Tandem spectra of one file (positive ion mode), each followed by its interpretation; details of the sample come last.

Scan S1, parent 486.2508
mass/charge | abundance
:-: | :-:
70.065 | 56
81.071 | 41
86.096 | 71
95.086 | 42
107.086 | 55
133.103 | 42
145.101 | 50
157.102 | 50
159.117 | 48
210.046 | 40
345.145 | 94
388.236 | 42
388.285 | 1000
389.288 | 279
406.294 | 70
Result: Low-mass fragments fit 157.102 C12H13+, 107.086 C8H11+, 86.096 C5H12N+, 70.065 C4H8N+. Observed at 3.2 min.

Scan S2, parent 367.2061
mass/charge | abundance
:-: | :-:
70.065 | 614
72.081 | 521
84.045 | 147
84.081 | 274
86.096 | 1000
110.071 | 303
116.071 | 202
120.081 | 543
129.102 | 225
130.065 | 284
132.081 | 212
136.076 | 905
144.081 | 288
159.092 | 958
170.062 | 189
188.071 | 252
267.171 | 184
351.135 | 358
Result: Low-mass fragments fit 159.092 C10H11N2+, 144.081 C10H10N+, 132.081 C9H10N+, 130.065 C9H8N+, 120.081 C8H10N+, 116.071 C5H10NO2+, 86.096 C5H12N+, 84.081 C5H10N+, 84.045 C4H6NO+, 72.081 C4H10N+, 70.065 C4H8N+. Observed at 2.2 min.

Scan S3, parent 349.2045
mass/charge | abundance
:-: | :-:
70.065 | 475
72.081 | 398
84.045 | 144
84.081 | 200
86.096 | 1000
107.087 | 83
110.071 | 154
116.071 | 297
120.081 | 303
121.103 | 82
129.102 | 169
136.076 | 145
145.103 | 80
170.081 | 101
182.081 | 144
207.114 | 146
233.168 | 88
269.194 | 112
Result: Low-mass fragments fit 120.081 C8H10N+, 116.071 C5H10NO2+, 107.087 C8H11+, 86.096 C5H12N+, 84.081 C5H10N+, 84.045 C4H6NO+, 72.081 C4H10N+, 70.065 C4H8N+. Observed at 2.2 min.

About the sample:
Organism or sample type: Mus musculus
Acquired on: Q-Exactive
Preparation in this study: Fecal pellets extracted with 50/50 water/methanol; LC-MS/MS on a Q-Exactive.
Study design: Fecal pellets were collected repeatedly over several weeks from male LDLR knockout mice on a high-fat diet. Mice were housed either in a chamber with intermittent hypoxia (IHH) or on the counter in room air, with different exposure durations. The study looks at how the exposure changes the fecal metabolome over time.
Latitude and longitude as deposited: 32.84 N, 117.26 W
Cage: 3
Medium: high-fat diet
Time: collection 9
Extract: 50/50 water/methanol
Treatment: room air control
Setting: On counter
Genotype: LDLR knockout
Material: feces
Dose: 8 weeks
Project: Mouse Fecal Metabolites
Repository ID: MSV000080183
